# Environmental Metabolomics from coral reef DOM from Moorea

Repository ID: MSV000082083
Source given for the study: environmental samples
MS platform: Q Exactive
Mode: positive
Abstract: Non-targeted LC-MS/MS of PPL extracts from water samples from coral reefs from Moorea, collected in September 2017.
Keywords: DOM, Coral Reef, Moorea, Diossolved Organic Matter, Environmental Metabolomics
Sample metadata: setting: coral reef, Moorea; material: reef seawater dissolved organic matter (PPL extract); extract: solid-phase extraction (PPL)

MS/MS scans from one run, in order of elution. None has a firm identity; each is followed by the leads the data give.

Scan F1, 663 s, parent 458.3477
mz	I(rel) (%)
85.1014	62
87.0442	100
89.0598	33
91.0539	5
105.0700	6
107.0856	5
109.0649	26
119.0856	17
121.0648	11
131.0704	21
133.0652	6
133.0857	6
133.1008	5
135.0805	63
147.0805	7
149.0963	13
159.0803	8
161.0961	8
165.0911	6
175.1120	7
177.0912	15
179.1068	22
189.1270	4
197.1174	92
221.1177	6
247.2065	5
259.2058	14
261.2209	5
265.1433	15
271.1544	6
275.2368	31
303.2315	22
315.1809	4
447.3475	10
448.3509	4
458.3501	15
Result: Likely formula C25H44O6 ([M+NH4]+, ion C25H48NO6+). A better scan would help confirm this.
Peak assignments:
458.3501 precursor
315.1809 C16H27O6+
271.1544 C14H23O5+
247.2065 C17H27O+
221.1177 C13H17O3+
197.1174 C11H17O3+
189.1270 C13H17O+
179.1068 C11H15O2+
177.0912 C11H13O2+
175.1120 C12H15O+
165.0911 C10H13O2+
161.0961 C11H13O+
159.0803 C11H11O+
149.0963 C10H13O+
147.0805 C10H11O+
135.0805 C9H11O+
133.1008 C10H13+
133.0652 C9H9O+
131.0704 C6H11O3+
121.0648 C8H9O+
119.0856 C9H11+
109.0649 C7H9O+
107.0856 C8H11+
105.0700 C8H9+
91.0539 C7H7+
87.0442 C4H7O2+
85.1014 C6H13+

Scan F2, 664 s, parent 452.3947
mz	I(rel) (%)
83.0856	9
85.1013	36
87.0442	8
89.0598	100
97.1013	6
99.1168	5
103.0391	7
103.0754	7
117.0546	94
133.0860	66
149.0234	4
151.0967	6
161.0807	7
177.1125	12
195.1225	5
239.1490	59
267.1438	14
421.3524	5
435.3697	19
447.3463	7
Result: Likely formula C24H50O6 ([M+NH4]+, ion C24H54NO6+). Class: Organooxygen compounds.
Peak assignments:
435.3697 C24H51O6+ (loss of NH3)
421.3524 C23H49O6+ (loss of CH5N)
239.1490 C10H23O6+
195.1225 C8H19O5+
161.0807 C7H13O4+
151.0967 C6H15O4+
117.0546 C5H9O3+
103.0754 C5H11O2+
103.0391 C4H7O3+
99.1168 C7H15+
97.1013 C7H13+
87.0442 C4H7O2+
85.1013 C6H13+
83.0856 C6H11+
Candidates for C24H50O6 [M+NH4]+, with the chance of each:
CCCCCCCCCCCCCCOCCOCCOCCOCCOCCO 0.47
CCCCCCCCOCCOCCOCCOCCOCCOCCCCCC 0.09
other 0.44

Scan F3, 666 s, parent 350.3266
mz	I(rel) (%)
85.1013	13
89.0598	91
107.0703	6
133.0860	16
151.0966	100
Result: Tentatively 2-[2-(2-tridecoxyethoxy)ethoxy]ethanol, CCCCCCCCCCCCCOCCOCCOCCO or a related isomer (C19H40O4, [M+NH4]+). Class: Organooxygen compounds.
Peak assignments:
151.0966 C6H15O4+
107.0703 C4H11O3+
85.1013 C6H13+
Candidates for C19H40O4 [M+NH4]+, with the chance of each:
2-[2-(2-tridecoxyethoxy)ethoxy]ethanol, CCCCCCCCCCCCCOCCOCCOCCO 0.50
2-[2-(2-tridecan-2-yloxyethoxy)ethoxy]ethanol, CCCCCCCCCCCC(C)OCCOCCOCCO 0.09
other 0.41

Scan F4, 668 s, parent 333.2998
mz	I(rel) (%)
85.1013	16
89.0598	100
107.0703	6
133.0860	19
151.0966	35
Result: Tentatively 2-[2-(2-tridecoxyethoxy)ethoxy]ethanol, CCCCCCCCCCCCCOCCOCCOCCO or a related isomer (C19H40O4, [M+H]+). Class: Organooxygen compounds.
Peak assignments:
151.0966 C6H15O4+
107.0703 C4H11O3+
85.1013 C6H13+
Candidates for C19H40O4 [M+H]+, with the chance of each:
2-[2-(2-tridecoxyethoxy)ethoxy]ethanol, CCCCCCCCCCCCCOCCOCCOCCO 0.62
2-[2-[2-(11-methyldodecoxy)ethoxy]ethoxy]ethanol, CC(C)CCCCCCCCCCOCCOCCOCCO 0.04
other 0.34

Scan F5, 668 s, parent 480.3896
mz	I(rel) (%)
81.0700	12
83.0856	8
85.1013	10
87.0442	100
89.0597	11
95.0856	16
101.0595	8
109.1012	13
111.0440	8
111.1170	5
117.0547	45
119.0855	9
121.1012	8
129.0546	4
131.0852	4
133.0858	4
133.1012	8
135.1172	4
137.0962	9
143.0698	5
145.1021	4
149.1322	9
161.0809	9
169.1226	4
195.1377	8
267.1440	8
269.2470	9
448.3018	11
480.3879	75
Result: Likely formula C25H50O7 ([M+NH4]+, ion C25H54NO7+).
Peak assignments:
480.3879 precursor
267.1440 C11H23O7+
195.1377 C12H19O2+
169.1226 C10H17O2+
161.0809 C7H13O4+
149.1322 C11H17+
145.1021 C11H13+
143.0698 C7H11O3+
137.0962 C9H13O+
135.1172 C10H15+
133.1012 C10H13+
131.0852 C10H11+
129.0546 C6H9O3+
121.1012 C9H13+
119.0855 C9H11+
117.0547 C5H9O3+
111.1170 C8H15+
111.0440 C6H7O2+
109.1012 C8H13+
101.0595 C5H9O2+
95.0856 C7H11+
87.0442 C4H7O2+
85.1013 C6H13+
83.0856 C6H11+
81.0700 C6H9+

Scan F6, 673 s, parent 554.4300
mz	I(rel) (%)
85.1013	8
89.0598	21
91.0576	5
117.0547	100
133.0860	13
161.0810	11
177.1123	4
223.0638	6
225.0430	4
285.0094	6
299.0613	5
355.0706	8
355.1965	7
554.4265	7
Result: Fragments with one fitting formula: 161.0810 C7H13O4+, 133.0860 C6H13O3+, 117.0547 C5H9O3+, 89.0598 C4H9O2+, 85.1013 C6H13+.

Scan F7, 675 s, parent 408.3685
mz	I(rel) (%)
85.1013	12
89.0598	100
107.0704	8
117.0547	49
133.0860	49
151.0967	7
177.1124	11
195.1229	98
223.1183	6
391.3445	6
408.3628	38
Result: Likely formula C22H46O5 ([M+NH4]+, ion C22H50NO5+). Class: Organooxygen compounds.
Peak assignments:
195.1229 C8H19O5+
151.0967 C6H15O4+
117.0547 C5H9O3+
107.0704 C4H11O3+
85.1013 C6H13+
Candidates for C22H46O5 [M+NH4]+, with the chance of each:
2-[2-[2-(2-tetradecoxyethoxy)ethoxy]ethoxy]ethanol, CCCCCCCCCCCCCCOCCOCCOCCOCCO 0.49
other 0.51

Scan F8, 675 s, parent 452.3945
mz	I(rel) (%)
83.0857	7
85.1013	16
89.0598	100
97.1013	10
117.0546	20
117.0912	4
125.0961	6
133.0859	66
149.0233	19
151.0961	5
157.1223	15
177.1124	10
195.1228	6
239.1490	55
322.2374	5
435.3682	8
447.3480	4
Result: Likely CCCCCCCCCCCCCCOCCOCCOCCOCCOCCO or a close isomer (C24H50O6, [M+NH4]+). Class: Organooxygen compounds.
Peak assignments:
435.3682 C24H51O6+ (loss of NH3)
239.1490 C10H23O6+
195.1228 C8H19O5+
157.1223 C9H17O2+
151.0961 C6H15O4+
125.0961 C8H13O+
117.0912 C6H13O2+
117.0546 C5H9O3+
97.1013 C7H13+
85.1013 C6H13+
83.0857 C6H11+
Candidates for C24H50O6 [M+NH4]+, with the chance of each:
CCCCCCCCCCCCCCOCCOCCOCCOCCOCCO 0.72
other 0.28

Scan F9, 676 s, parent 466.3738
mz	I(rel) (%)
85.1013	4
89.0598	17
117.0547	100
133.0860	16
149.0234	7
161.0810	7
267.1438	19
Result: Tentatively CCCCCCCCCCCCCOCCOCCOCCOCCOCC(=O)OC or a related isomer (C24H48O7, [M+NH4]+).
Peak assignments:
267.1438 C11H23O7+
161.0810 C7H13O4+
117.0547 C5H9O3+
85.1013 C6H13+
Candidates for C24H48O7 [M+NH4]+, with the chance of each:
CCCCCCCCCCCCCOCCOCCOCCOCCOCC(=O)OC 0.62
other 0.38

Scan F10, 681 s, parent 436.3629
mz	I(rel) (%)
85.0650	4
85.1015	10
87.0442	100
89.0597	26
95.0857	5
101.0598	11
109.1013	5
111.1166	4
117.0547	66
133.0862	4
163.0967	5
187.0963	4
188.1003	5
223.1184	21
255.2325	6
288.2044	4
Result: Likely formula C23H46O6 ([M+NH4]+, ion C23H50NO6+). A better scan would help confirm this.
Peak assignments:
223.1184 C9H19O6+
187.0963 C9H15O4+
163.0967 C7H15O4+
117.0547 C5H9O3+
111.1166 C8H15+
109.1013 C8H13+
101.0598 C5H9O2+
95.0857 C7H11+
87.0442 C4H7O2+
85.1015 C6H13+
85.0650 C5H9O+
Candidates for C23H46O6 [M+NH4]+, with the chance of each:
2-[2-[2-(2-pentadecoxyethoxy)ethoxy]ethoxy]acetic acid, CCCCCCCCCCCCCCCOCCOCCOCCOCC(=O)O 0.36
other 0.64

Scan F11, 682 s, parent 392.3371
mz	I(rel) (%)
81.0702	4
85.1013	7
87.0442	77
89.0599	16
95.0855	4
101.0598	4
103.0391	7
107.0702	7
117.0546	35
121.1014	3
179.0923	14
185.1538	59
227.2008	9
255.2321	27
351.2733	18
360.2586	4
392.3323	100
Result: Fragments with one fitting formula: 117.0546 C5H9O3+, 107.0702 C4H11O3+, 103.0391 C4H7O3+, 101.0598 C5H9O2+, 89.0599 C4H9O2+, 87.0442 C4H7O2+, 85.1013 C6H13+, 81.0702 C6H9+. Tentative formulas, best first: C21H46NO5+ (score 0.35, explains 73%).

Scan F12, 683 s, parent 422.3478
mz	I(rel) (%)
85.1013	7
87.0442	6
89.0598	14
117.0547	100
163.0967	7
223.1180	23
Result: Tentatively methyl 2-[2-[2-(2-tridecoxyethoxy)ethoxy]ethoxy]acetate, CCCCCCCCCCCCCOCCOCCOCCOCC(=O)OC or a related isomer (C22H44O6, [M+NH4]+).
Peak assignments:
223.1180 C9H19O6+
163.0967 C7H15O4+
117.0547 C5H9O3+
87.0442 C4H7O2+
85.1013 C6H13+
Candidates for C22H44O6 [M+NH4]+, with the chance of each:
methyl 2-[2-[2-(2-tridecoxyethoxy)ethoxy]ethoxy]acetate, CCCCCCCCCCCCCOCCOCCOCCOCC(=O)OC 0.62
other 0.38

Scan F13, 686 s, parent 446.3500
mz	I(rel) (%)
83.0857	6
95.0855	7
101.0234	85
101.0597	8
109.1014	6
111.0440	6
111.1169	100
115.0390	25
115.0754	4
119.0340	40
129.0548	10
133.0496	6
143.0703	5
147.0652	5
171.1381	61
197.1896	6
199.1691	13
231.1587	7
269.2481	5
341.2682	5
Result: Likely formula C24H44O6 ([M+NH4]+, ion C24H48NO6+). A better scan would help confirm this.
Peak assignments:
341.2682 C20H37O4+
269.2481 C17H33O2+
231.1587 C12H23O4+
199.1691 C12H23O2+
197.1896 C13H25O+
171.1381 C10H19O2+
147.0652 C6H11O4+
143.0703 C7H11O3+
133.0496 C5H9O4+
129.0548 C6H9O3+
119.0340 C4H7O4+
115.0754 C6H11O2+
115.0390 C5H7O3+
111.1169 C8H15+
111.0440 C6H7O2+
109.1014 C8H13+
101.0597 C5H9O2+
101.0234 C4H5O3+
95.0855 C7H11+
83.0857 C6H11+

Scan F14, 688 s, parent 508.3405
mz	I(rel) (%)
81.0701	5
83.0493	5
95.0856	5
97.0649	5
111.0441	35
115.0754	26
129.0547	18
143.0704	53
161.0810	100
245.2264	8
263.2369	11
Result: Tentative formulas, best first: C25H51NO7P+ (score 0.62, explains 100%). The first would be C25H50NO7P as [M+H]+. Under C25H51NO7P+: main product ions: 263.2369 C18H31O+, 245.2264 C18H29+, 161.0810 C7H13O4+, 143.0704 C7H11O3+, 129.0547 C6H9O3+, 115.0754 C6H11O2+, 111.0441 C6H7O2+, 97.0649 C6H9O+, 95.0856 C7H11+, 83.0493 C5H7O+, 81.0701 C6H9+.

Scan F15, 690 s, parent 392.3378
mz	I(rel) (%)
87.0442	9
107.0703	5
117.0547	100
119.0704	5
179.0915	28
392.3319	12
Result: Likely formula C21H42O5 ([M+NH4]+, ion C21H46NO5+).
Peak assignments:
179.0915 C7H15O5+
119.0704 C5H11O3+
117.0547 C5H9O3+
107.0703 C4H11O3+
87.0442 C4H7O2+
Candidates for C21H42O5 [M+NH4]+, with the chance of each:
CCCCCCCCCCCCCCOCCOCCOCC(=O)OC (in silico) 0.17
other 0.83

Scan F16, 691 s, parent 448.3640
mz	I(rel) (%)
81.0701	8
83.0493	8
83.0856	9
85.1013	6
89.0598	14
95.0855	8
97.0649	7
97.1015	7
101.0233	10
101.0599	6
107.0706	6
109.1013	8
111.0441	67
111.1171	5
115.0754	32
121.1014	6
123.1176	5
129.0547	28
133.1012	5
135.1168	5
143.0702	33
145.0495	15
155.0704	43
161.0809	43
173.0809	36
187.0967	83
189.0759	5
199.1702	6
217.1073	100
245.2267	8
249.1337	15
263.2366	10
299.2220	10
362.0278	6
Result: Likely formula C24H46O6 ([M+NH4]+, ion C24H50NO6+). Class: Fatty Acyls.
Peak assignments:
249.1337 C11H21O6+
245.2267 C18H29+
217.1073 C10H17O5+
199.1702 C12H23O2+
189.0759 C8H13O5+
187.0967 C9H15O4+
173.0809 C8H13O4+
161.0809 C7H13O4+
155.0704 C8H11O3+
145.0495 C6H9O4+
143.0702 C7H11O3+
135.1168 C10H15+
133.1012 C10H13+
129.0547 C6H9O3+
123.1176 C9H15+
121.1014 C9H13+
115.0754 C6H11O2+
111.1171 C8H15+
111.0441 C6H7O2+
109.1013 C8H13+
107.0706 C4H11O3+
101.0599 C5H9O2+
101.0233 C4H5O3+
97.1015 C7H13+
97.0649 C6H9O+
95.0855 C7H11+
85.1013 C6H13+
83.0856 C6H11+
83.0493 C5H7O+
81.0701 C6H9+
